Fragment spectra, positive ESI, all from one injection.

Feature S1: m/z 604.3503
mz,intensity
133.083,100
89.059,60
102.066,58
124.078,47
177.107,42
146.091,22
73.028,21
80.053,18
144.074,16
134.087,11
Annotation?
Low-mass fragments fit 89.059 C4H9O2+, 73.028 C3H5O2+. Commonly read as 89.059 (polyethylene glycol unit), though other structures fit. No formula scored well. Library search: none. Observed at 307 s.

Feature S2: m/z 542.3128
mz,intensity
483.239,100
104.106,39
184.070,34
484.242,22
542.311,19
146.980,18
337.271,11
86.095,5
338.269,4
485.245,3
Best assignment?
Composition C26H50NNaO7P+; not identified further. Observed at 363 s.

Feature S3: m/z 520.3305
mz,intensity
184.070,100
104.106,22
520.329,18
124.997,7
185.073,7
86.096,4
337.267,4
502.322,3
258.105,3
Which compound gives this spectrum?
Best ion formula, uncertain: C26H49NO7P+. The selected precursor is its M+2 isotope peak. Observed at 364 s.

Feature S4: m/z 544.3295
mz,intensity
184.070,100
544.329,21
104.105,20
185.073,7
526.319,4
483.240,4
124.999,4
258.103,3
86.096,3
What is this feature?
Best ion formula, uncertain: C28H49NO7P+. The selected precursor is its M+2 isotope peak. Observed at 365 s.

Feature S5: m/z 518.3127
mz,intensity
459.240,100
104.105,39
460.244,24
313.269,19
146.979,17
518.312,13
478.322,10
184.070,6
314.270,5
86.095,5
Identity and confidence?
Precursor loses C3H9N to 459.240. Low-mass fragments fit 104.105 C5H14NO+. Commonly read as 104.105 (choline), though other structures fit. No formula scored well. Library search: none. Observed at 371 s.

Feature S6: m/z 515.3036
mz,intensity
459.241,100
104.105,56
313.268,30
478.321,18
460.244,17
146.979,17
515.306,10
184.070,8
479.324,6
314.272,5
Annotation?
Precursor loses C4H8 to 459.241. Low-mass fragments fit 104.105 C5H14NO+. Commonly read as 104.105 (choline), though other structures fit. No formula scored well. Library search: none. Observed at 371 s.

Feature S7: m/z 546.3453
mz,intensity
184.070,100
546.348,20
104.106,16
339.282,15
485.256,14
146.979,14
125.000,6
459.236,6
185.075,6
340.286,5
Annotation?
Best ion formula, uncertain: C28H51NO7P+. The selected precursor is its M+2 isotope peak. Observed at 374 s.

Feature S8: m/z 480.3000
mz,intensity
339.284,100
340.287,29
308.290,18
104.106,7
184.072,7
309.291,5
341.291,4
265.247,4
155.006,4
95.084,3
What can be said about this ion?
Precursor loses C2H8NO4P to 339.284. Low-mass fragments fit 104.106 C5H14NO+. No formula scored well. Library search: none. Observed at 378 s.

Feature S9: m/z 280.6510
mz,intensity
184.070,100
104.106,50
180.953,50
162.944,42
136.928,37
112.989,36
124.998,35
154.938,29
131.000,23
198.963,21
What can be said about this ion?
Likely inorganic or metal-containing ion. This scan alone may not settle the call. Estimated probability 0.52. Observed at 381 s.

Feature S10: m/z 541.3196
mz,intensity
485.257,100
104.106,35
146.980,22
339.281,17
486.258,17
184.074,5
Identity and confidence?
Precursor loses C4H8 to 485.257. Low-mass fragments fit 104.106 C5H14NO+. Commonly read as 104.106 (choline), though other structures fit. No formula scored well. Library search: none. Observed at 381 s.

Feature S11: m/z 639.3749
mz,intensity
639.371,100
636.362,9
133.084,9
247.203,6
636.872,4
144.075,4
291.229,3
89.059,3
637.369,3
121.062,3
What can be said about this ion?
Low-mass fragments fit 89.059 C4H9O2+. Commonly read as 89.059 (polyethylene glycol unit), though other structures fit. No formula scored well. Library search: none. Observed at 394 s.

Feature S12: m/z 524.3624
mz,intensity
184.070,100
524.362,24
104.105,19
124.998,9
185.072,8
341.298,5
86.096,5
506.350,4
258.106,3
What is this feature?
Composition C26H55NO7P+; not identified further. Observed at 400 s.

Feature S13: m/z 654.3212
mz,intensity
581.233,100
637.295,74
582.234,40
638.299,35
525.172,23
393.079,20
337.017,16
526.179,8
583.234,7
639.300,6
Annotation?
Precursor loses NH3 to 637.295. Candidate ion formulas, none certain: C34H49NNaO10+ 0.29; C35H48N3O7S+ 0.10; C36H48NO10+ 0.10. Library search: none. Observed at 477 s.

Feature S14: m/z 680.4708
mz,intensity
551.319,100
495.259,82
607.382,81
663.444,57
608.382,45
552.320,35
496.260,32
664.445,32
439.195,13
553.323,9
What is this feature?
Best ion formula, uncertain: C42H67NO4P+. Observed at 626 s.

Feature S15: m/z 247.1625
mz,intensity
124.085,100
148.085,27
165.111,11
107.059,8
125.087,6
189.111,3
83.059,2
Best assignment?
Best ion formula, uncertain: C12H19N6+. Estimated probability 0.74. Observed at 730 s.
Peaks:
  m/z 107.059 C6H7N2+

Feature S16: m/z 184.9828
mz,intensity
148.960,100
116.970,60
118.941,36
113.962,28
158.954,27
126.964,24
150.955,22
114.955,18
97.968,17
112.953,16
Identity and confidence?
Likely inorganic or metal-containing ion. Estimated probability 0.80. Observed at 734 s.

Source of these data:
Organism or sample type: Homo sapiens
MS platform: impact
Clinical group: inflammatory bowel disease
Material: intestinal biopsy
